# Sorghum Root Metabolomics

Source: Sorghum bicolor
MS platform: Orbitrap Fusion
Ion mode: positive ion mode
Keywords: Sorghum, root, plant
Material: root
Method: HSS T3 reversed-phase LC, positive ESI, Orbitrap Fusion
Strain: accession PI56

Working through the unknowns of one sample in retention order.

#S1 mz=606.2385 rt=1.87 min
* 165.0541  1000 C9H9O3+
* 182.0806  506 C9H12NO3+
* 136.0751  352 C8H10NO+
* 123.0434  165 C7H7O2+
* 131.0697  60 C6H11O3+
* 147.0434  53 C9H7O2+
ID: Best ion formula, uncertain: C26H40NO15+.

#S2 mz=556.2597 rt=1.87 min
* 132.1013  1000 C6H14NO2+
* 86.0959  583 C5H12N+
* 131.0697  241 C6H11O3+
* 145.0490  35
ID: Best ion formula, uncertain: C23H42NO14+.

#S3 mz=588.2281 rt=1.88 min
* 165.0544  1000 C9H9O3+
* 182.0810  534 C9H12NO3+
* 136.0753  502 C8H10NO+
* 123.0435  153 C7H7O2+
* 147.0440  89 C9H7O2+
* 167.0703  81 C9H11O3+
* 146.0806  69 C6H12NO3+
* 177.0546  44 C10H9O3+
* 132.1015  36
* 119.0487  35
* 227.0910  33
ID: Best ion formula, uncertain: C26H38NO14+. This ion alone may not settle the call.

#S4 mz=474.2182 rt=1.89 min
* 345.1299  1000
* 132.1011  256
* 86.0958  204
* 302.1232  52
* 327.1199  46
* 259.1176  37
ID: Best ion formula, uncertain: C18H36NO13+. This ion alone may not settle the call.

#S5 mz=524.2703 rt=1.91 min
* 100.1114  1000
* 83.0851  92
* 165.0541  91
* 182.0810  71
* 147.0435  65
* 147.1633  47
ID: Fragments with one fitting formula: 100.1114 C6H14N+, 83.0851 C6H11+. No formula scored well. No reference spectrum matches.

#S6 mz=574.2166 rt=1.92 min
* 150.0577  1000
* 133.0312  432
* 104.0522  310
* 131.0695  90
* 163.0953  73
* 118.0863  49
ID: Fragments with one fitting formula: 131.0695 C6H11O3+. Formula candidates: C22H40NO14S+, score 0.12. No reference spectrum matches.

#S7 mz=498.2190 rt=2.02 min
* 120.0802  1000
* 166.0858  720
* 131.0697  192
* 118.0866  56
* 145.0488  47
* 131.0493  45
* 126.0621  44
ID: Fragments with one fitting formula: 166.0858 C9H12NO2+, 131.0697 C6H11O3+, 120.0802 C8H10N+. Formula candidates: C20H36NO13+, score 0.37. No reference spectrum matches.

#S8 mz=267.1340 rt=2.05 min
* 121.0642  1000 C8H9O+
* 84.0439  171 C4H6NO+
* 130.0493  153 C5H8NO3+
ID: [M+H]+ of C13H18N2O4; a weak lead is gamma-glutamyltyramine, NC(CCC(=O)NCCc1ccc(O)cc1)C(=O)O or something close to it. Class: Carboxylic acids and derivatives.
Possible structures for C13H18N2O4 [M+H]+ (probability): gamma-glutamyltyramine, NC(CCC(=O)NCCc1ccc(O)cc1)C(=O)O (49%) | NC(=O)CCC(NCCc1ccc(O)cc1)C(=O)O (3%) | not listed (48%)

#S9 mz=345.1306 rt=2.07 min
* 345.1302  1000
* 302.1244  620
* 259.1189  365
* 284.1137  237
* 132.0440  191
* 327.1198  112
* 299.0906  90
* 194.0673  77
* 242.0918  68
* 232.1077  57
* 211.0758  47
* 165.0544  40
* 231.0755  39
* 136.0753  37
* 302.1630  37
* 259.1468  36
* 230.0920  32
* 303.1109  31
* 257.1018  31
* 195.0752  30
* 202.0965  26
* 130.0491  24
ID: Probably not a sample metabolite as such: calcium adduct ion, CaC11H26N2O6Na+.

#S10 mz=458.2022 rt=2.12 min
* 120.0801  1000 C8H10N+
* 166.0857  621 C9H12NO2+
* 173.5174  111
* 173.4996  75
* 104.2070  49
* 96.4220  47
* 120.9357  46
* 100.8019  45
* 129.3432  44
ID: Best ion formula, uncertain: C21H32NO10+. Class: Carboxylic acids and derivatives.

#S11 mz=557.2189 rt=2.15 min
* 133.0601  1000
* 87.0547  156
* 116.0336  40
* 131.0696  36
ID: Formula candidates: C21H37N2O15+, score 0.77. The first would be C21H36N2O15 as [M+H]+. Assuming C21H37N2O15+: fragments: 133.0601 C4H9N2O3+, 116.0336 C4H6NO3+, 87.0547 C3H7N2O+. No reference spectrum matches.

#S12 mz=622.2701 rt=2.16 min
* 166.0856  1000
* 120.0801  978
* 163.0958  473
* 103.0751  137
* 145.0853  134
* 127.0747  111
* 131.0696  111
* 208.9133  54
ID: Formula candidates: C27H44NO15+, score 0.83. The first would be C27H40O15 as [M+NH4]+. Assuming C27H44NO15+: main product ions: 166.0856 C9H12NO2+, 163.0958 C7H15O4+, 145.0853 C7H13O3+, 131.0696 C6H11O3+, 127.0747 C7H11O2+, 103.0751 C5H11O2+. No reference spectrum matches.

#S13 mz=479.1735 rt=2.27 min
* 479.1727  1000 C18H32NaO13+ (precursor)
* 347.1298  126 C13H24NaO9+
* 353.1266  20
* 379.4444  18
* 207.8004  17
ID: Best ion formula, uncertain: C18H32NaO13+.

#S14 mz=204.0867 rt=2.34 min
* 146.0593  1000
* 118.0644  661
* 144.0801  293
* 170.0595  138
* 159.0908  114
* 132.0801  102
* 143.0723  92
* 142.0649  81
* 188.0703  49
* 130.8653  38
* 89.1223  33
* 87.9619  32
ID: Best ion formula, uncertain: C8H14NO5+. This spectrum alone may not be enough to confirm it. Much of the strong signal is not assigned to this ion.

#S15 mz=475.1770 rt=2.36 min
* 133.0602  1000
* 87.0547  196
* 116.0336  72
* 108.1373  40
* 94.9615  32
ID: Best ion formula, uncertain: C20H24N7O7+. The selected precursor is its M+1 isotope peak.
